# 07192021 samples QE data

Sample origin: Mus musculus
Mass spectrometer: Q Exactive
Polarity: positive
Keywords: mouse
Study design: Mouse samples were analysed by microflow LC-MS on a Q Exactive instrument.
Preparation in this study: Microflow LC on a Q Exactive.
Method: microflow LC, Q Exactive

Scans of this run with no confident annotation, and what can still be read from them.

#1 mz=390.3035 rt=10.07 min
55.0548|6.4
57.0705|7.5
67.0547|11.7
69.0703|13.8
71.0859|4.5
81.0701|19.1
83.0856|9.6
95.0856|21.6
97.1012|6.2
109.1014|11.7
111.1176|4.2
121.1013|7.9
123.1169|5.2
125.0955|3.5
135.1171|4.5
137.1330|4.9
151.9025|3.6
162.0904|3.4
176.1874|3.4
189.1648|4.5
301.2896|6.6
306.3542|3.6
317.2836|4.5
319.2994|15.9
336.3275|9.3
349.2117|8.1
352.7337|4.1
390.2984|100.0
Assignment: Fragments with one fitting formula: 109.1014 C8H13+, 95.0856 C7H11+, 81.0701 C6H9+, 69.0703 C5H9+, 67.0547 C5H7+. Formula: undetermined. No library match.

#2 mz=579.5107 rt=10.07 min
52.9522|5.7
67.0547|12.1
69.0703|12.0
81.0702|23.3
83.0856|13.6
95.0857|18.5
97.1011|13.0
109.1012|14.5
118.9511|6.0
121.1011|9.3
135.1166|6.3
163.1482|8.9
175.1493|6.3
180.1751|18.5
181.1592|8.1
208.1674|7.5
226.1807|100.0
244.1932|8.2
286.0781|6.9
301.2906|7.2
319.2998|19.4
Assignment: Best ion formula, uncertain: C35H67N2O4+. This ion alone may not settle the call.

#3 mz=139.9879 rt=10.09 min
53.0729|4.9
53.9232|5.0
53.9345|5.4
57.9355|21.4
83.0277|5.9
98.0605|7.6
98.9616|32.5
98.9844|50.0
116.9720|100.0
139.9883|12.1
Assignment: Reads as inorganic or metal-containing ion.

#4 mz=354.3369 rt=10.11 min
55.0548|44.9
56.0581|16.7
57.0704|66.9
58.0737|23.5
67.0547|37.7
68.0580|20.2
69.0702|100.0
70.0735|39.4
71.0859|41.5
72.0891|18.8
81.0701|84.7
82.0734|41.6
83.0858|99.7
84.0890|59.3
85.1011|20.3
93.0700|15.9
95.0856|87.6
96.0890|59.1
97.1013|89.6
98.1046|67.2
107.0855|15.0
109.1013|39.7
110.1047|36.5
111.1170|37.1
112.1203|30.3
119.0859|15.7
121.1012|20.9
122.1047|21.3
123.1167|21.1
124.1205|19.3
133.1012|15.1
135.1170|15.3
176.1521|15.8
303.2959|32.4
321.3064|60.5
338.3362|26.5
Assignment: Main product ions: 97.1013 C7H13+, 83.0858 C6H11+, 69.0702 C5H9+. Best ion formula, uncertain: C22H44NO2+.

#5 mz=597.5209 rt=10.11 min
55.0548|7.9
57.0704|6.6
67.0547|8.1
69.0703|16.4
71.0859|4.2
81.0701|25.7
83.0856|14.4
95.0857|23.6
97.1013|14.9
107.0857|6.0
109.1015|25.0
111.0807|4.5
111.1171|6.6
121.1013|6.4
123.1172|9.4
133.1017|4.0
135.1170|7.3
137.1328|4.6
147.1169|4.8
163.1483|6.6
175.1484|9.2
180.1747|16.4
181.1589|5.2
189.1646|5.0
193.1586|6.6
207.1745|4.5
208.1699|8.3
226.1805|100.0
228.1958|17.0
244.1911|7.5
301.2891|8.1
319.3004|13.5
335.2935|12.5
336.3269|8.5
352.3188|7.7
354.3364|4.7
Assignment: Main product ions: 226.1805 C13H24NO2+, 109.1015 C8H13+, 81.0701 C6H9+. Best ion formula, uncertain: C35H69N2O5+.

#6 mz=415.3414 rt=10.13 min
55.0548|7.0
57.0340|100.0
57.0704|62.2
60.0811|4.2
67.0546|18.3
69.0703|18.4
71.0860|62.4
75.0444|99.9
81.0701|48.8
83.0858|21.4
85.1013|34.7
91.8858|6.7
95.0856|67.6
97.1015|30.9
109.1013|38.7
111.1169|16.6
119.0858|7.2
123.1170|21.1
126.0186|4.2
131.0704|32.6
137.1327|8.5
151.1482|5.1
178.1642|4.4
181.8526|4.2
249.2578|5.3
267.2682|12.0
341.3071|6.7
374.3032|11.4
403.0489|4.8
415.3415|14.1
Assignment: Main product ions: 95.0856 C7H11+, 75.0444 C3H7O2+, 57.0340 C3H5O+. Likely formula C24H46O5 ([M+H]+, ion C24H47O5+). Likely class: Glycerolipids.
Possible structures for C24H48O6 [M+H-H2O]+ (probability): 3-(2,3-Dihydroxypropoxy)-2-hydroxypropyl stearate, CCCCCCCCCCCCCCCCCC(=O)OCC(O)COCC(O)CO: 0.11; [2-(2,3-dihydroxypropoxy)-3-hydroxypropyl] octadecanoate, CCCCCCCCCCCCCCCCCC(=O)OCC(CO)OCC(O)CO: 0.03; something else: 0.86

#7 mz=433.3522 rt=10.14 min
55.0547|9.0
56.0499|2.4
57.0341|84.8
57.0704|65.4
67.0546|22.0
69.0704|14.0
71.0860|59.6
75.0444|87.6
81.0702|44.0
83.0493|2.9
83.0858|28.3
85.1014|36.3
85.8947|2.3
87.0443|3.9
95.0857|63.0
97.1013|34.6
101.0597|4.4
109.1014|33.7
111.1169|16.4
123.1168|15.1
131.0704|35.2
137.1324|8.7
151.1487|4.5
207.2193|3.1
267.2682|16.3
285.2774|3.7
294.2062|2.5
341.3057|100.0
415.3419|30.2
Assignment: Neutral losses: H2O to 415.3419. Peaks explained: 341.3057 C21H41O3+, 95.0857 C7H11+, 75.0444 C3H7O2+, 71.0860 C5H11+, 57.0704 C4H9+, 57.0341 C3H5O+. [M+H]+ of C24H48O6; a weak lead is 3-(2,3-Dihydroxypropoxy)-2-hydroxypropyl stearate, CCCCCCCCCCCCCCCCCC(=O)OCC(O)COCC(O)CO or something close to it. Likely class: Glycerolipids.
Possible structures for C24H48O6 [M+H]+ (probability): 3-(2,3-Dihydroxypropoxy)-2-hydroxypropyl stearate, CCCCCCCCCCCCCCCCCC(=O)OCC(O)COCC(O)CO: 0.59; [2-(2,3-dihydroxypropoxy)-3-hydroxypropyl] octadecanoate, CCCCCCCCCCCCCCCCCC(=O)OCC(CO)OCC(O)CO: 0.07; CCCCCCCCCCCCCCCCCC(=O)OC(CO)COCC(O)CO: 0.06; CC(C)CCCCCCCCCCCCCCC(=O)OCC(O)COCC(O)CO: 0.03; something else: 0.25

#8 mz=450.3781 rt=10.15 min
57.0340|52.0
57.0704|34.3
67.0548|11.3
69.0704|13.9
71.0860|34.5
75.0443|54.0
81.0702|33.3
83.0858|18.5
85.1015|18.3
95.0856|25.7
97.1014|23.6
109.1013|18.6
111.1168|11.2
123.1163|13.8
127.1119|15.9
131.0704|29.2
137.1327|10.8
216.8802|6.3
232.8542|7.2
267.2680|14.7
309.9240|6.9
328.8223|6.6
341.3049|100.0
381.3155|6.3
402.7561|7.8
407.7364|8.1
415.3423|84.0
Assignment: [M+NH4]+ of C24H48O6; a weak lead is 3-(2,3-Dihydroxypropoxy)-2-hydroxypropyl stearate, CCCCCCCCCCCCCCCCCC(=O)OCC(O)COCC(O)CO or something close to it. Likely class: Glycerolipids.
Possible structures for C24H48O6 [M+NH4]+ (probability): 3-(2,3-Dihydroxypropoxy)-2-hydroxypropyl stearate, CCCCCCCCCCCCCCCCCC(=O)OCC(O)COCC(O)CO: 0.54; CCCCCCCCCCCCCCCCCC(=O)OC(CO)COCC(O)CO: 0.09; CC(C)CCCCCCCCCCCCCCC(=O)OCC(O)COCC(O)CO: 0.05; [2-(2,3-dihydroxypropoxy)-3-hydroxypropyl] octadecanoate, CCCCCCCCCCCCCCCCCC(=O)OCC(CO)OCC(O)CO: 0.03; something else: 0.29

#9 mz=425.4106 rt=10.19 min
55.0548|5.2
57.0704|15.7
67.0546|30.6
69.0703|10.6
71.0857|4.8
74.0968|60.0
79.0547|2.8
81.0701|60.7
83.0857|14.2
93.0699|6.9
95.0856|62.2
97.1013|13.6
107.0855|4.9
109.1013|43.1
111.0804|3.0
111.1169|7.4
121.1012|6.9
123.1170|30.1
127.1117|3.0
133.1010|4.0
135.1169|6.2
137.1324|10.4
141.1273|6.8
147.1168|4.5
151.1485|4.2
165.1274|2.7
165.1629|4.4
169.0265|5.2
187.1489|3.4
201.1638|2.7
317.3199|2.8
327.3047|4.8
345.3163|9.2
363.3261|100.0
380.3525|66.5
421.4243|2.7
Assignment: Neutral losses: C2H7N to 380.3525. Formula candidates: C26H53N2O2+, score 0.56. Top candidate: [M+H]+ of C26H52N2O2. Under C26H53N2O2+: main product ions: 380.3525 C24H46NO2+, 95.0856 C7H11+. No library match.

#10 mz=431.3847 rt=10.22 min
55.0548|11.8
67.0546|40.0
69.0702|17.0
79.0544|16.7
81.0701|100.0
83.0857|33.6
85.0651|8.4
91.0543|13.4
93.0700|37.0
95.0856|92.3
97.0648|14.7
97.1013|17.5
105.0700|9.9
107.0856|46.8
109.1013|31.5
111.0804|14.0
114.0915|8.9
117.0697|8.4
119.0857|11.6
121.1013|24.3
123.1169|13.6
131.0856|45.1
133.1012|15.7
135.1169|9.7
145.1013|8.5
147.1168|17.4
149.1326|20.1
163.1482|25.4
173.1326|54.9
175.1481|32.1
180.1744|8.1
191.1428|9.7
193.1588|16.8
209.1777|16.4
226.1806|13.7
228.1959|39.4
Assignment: Fragments with one fitting formula: 173.1326 C13H17+, 131.0856 C10H11+, 107.0856 C8H11+, 95.0856 C7H11+, 81.0701 C6H9+. Formula candidates: C24H51N2O4+, score 0.70. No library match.

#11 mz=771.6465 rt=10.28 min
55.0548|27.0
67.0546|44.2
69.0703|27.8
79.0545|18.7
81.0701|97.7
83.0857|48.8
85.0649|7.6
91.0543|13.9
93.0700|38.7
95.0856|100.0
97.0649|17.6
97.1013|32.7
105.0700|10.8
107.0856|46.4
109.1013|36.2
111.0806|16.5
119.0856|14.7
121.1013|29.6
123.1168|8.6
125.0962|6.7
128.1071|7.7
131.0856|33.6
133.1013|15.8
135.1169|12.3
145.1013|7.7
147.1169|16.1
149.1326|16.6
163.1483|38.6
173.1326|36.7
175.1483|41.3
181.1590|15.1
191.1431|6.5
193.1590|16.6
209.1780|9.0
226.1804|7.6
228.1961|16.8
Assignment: Fragments with one fitting formula: 107.0856 C8H11+, 95.0856 C7H11+, 83.0857 C6H11+, 81.0701 C6H9+, 67.0546 C5H7+. Formula: undetermined. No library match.

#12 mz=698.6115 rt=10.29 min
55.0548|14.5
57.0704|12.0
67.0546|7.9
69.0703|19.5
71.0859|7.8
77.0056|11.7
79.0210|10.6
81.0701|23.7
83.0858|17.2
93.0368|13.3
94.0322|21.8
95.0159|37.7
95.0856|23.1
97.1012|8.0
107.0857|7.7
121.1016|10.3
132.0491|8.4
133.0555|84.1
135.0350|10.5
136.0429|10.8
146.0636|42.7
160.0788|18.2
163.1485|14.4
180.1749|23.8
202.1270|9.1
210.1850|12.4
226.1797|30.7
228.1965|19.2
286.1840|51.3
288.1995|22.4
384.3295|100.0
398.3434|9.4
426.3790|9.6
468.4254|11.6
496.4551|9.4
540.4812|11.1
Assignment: Fragments with one fitting formula: 95.0856 C7H11+, 83.0858 C6H11+, 81.0701 C6H9+, 69.0703 C5H9+, 55.0548 C4H7+. Formula: undetermined. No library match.

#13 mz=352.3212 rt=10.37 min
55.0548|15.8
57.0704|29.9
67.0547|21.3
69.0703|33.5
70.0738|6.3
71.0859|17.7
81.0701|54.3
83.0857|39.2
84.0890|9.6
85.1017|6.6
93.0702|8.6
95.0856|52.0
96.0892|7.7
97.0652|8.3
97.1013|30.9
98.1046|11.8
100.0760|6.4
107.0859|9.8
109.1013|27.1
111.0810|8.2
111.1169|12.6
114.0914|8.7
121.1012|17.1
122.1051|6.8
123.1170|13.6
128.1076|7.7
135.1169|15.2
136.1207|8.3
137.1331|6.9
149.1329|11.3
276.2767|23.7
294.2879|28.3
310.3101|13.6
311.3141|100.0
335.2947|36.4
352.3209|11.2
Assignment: Neutral losses: NH3 to 335.2947, C2H2O to 310.3101. Best ion formula, uncertain: C22H42NO2+.

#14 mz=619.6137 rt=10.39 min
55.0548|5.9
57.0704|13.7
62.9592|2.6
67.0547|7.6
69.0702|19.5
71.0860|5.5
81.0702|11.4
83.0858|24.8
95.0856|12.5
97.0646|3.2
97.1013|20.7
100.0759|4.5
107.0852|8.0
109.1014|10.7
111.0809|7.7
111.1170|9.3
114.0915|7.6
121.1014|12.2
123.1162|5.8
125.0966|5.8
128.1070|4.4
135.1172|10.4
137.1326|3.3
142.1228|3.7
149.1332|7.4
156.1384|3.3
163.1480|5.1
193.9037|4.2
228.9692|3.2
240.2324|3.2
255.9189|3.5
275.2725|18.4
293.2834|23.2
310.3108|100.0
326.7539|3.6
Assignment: Peaks explained: 310.3108 C20H40NO+, 293.2834 C20H37O+, 83.0858 C6H11+. Best ion formula, uncertain: C40H79N2O2+. Likely class: Fatty Acyls.

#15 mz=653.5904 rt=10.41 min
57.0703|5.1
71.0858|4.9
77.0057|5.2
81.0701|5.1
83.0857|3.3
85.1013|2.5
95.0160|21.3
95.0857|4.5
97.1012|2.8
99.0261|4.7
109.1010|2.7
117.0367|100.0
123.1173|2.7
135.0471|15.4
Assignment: Fragments with one fitting formula: 81.0701 C6H9+, 57.0703 C4H9+. Formula candidates: C41H81O3S+, score 0.27. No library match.
